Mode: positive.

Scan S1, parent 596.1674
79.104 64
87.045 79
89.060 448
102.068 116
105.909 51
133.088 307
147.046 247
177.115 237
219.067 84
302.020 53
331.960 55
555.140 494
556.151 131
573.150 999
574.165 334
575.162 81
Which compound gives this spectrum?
By mass alone: 89.060 C4H9O2+, 87.045 C4H7O2+. Often a marker: 89.060 (polyethylene glycol unit); isomers are possible. Retention 4.3 min.

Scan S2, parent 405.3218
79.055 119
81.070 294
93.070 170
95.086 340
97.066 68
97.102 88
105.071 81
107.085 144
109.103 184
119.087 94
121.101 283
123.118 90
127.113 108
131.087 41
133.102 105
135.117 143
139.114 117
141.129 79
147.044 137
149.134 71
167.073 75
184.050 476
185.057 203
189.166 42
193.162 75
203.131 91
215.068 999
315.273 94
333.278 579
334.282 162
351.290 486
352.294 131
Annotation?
Losses from the precursor: 3 H2O to 351.290. Ion formula C22H45O6+; adduct and structure open. This scan alone may not settle the call. Retention 4.3 min.

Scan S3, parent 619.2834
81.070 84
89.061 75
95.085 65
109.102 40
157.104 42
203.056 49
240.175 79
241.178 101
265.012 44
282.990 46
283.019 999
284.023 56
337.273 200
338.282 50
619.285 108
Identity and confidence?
Likely the lipid LPI 18:2 (C27H49O12P, [M+Na]+). Confidence 0.90. Retention 4.9 min.

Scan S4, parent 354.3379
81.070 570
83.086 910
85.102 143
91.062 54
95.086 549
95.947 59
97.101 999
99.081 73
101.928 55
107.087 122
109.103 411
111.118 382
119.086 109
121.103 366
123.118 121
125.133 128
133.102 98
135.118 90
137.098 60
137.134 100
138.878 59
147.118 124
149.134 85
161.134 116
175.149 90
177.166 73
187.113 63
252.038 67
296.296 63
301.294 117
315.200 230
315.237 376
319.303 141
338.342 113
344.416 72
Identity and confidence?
By mass alone: 97.101 C7H13+, 95.086 C7H11+, 83.086 C6H11+, 81.070 C6H9+. Candidate ion formulas, none certain: C22H44NO2+ (score 0.23, explains 37%). Retention 5.7 min.

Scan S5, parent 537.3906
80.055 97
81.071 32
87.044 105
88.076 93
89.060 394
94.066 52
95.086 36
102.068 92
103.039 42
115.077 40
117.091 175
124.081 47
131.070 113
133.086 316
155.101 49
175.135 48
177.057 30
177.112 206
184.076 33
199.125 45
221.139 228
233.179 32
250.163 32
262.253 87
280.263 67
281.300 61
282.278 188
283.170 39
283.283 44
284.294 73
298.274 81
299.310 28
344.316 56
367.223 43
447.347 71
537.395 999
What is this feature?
Candidate ion formulas, none certain: C30H53N2O6+ (score 0.73, explains 85%). If C30H53N2O6+: main product ions: 282.278 C18H36NO+, 262.253 C18H32N+, 131.070 C6H11O3+, 117.091 C6H13O2+, 88.076 C4H10NO+, 87.044 C4H7O2+. Retention 5.5 min.

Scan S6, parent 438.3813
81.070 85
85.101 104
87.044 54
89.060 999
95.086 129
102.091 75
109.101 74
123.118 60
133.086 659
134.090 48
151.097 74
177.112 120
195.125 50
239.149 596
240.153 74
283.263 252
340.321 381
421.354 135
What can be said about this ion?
Losses from the precursor: NH3 to 421.354. Best ion formula, uncertain: C23H52NO6+. Likely class: Organooxygen compounds. This scan alone may not settle the call. Confidence 0.87. Retention 5.6 min.

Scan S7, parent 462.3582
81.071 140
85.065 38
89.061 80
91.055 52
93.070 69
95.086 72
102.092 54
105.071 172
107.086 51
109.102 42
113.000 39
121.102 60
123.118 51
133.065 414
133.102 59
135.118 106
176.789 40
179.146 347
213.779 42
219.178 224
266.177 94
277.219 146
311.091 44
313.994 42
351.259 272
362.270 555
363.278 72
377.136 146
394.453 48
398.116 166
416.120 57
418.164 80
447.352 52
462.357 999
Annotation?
Assigned ions: 362.270 C22H36NO3+, 135.118 C10H15+, 133.065 C9H9O+, 105.071 C8H9+, 95.086 C7H11+, 81.071 C6H9+. Best ion formula, uncertain: C28H48NO4+. Confidence 0.82. Retention 4.5 min.

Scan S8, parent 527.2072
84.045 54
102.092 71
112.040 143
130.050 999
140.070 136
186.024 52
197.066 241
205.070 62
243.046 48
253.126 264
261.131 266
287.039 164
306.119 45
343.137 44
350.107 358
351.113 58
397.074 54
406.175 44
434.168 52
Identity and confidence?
By mass alone: 130.050 C5H8NO3+, 84.045 C4H6NO+. Retention 4.6 min.

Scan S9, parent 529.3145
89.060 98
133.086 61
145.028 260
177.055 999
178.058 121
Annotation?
Fragments: 177.055 C10H9O3+, 145.028 C9H5O2+. Best ion formula, uncertain: C31H45O7+. Confidence 0.65. Retention 5.3 min.

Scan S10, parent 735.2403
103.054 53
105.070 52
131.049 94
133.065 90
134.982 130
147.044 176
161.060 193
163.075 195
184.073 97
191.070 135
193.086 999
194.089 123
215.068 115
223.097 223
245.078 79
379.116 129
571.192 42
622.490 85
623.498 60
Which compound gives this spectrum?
Fragments: 223.097 C12H15O4+, 193.086 C11H13O3+, 163.075 C10H11O2+. Best ion formula, uncertain: C40H40NaO12+. Confidence 0.67. Retention 5.0 min.
Candidates for C20H20O6 [2M+Na]+, with the chance of each: Sinapyl p-coumarate, COc1cc(C=CCOC(=O)C=Cc2ccc(O)cc2)cc(OC)c1O (0.30); none of these (0.70)

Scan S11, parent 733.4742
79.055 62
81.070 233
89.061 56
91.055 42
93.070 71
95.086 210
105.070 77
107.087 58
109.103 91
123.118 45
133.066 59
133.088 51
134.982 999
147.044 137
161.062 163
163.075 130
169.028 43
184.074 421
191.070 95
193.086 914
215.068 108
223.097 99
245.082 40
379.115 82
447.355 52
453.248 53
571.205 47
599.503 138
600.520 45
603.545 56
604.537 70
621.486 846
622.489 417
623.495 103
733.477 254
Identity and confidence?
By mass alone: 105.070 C8H9+, 95.086 C7H11+, 93.070 C7H9+, 81.070 C6H9+. Retention 5.0 min.

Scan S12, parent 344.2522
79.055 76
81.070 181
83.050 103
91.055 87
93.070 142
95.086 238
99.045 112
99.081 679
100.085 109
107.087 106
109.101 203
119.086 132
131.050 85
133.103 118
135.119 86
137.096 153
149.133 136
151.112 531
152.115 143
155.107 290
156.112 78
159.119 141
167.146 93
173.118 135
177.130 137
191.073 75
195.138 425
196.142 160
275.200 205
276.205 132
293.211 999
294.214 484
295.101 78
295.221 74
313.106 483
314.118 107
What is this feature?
By mass alone: 137.096 C9H13O+, 109.101 C8H13+, 99.081 C6H11O+, 95.086 C7H11+, 81.070 C6H9+. Retention 4.7 min.

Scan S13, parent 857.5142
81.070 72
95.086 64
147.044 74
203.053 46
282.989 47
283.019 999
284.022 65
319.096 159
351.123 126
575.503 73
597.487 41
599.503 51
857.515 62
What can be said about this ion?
Fragments: 351.123 C21H19O5+, 319.096 C20H15O4+, 283.019 C6H13NaO9P+. C43H79NaO13P+; most likely C43H79O13P as [M+Na]+. No structure assigned. Likely class: Glycerophospholipids. Confidence 0.75. Retention 5.0 min.

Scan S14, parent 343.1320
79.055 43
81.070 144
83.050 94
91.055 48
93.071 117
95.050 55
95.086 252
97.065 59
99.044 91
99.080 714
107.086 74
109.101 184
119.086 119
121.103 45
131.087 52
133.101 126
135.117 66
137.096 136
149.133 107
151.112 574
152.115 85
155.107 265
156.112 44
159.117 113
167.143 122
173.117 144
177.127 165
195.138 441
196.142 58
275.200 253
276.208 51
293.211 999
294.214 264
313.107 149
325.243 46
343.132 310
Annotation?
By mass alone: 155.107 C9H15O2+, 151.112 C10H15O+, 109.101 C8H13+, 99.080 C6H11O+, 95.086 C7H11+. Retention 4.7 min.

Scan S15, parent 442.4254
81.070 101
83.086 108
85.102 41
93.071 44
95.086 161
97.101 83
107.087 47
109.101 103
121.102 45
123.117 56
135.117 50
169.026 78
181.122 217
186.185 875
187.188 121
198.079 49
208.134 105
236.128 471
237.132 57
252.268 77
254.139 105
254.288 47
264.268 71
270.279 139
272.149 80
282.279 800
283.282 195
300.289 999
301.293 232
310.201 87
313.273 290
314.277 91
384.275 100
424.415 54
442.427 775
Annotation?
Best ion formula, uncertain: C27H56NO3+. This scan alone may not settle the call. Confidence 0.81. Retention 5.4 min.

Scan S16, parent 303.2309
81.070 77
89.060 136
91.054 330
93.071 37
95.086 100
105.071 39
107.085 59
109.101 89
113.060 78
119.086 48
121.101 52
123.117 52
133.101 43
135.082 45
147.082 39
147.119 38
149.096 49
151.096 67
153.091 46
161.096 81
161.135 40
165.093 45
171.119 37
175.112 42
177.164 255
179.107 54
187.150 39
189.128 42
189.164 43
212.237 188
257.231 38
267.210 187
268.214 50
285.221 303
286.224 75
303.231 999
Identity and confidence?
Losses from the precursor: H2O to 285.221, 2 H2O to 267.210. Best ion formula, uncertain: C20H31O2+. Confidence 0.80. Retention 5.4 min.

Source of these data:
Sample origin: Zea mays
Instrument: Q-Exactive
Preparation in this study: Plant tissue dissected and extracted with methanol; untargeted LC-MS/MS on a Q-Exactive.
Treatment: untreated control
Material: corn plant tissue
Extract: methanol
Study: Corn-Bacillus Interaction V
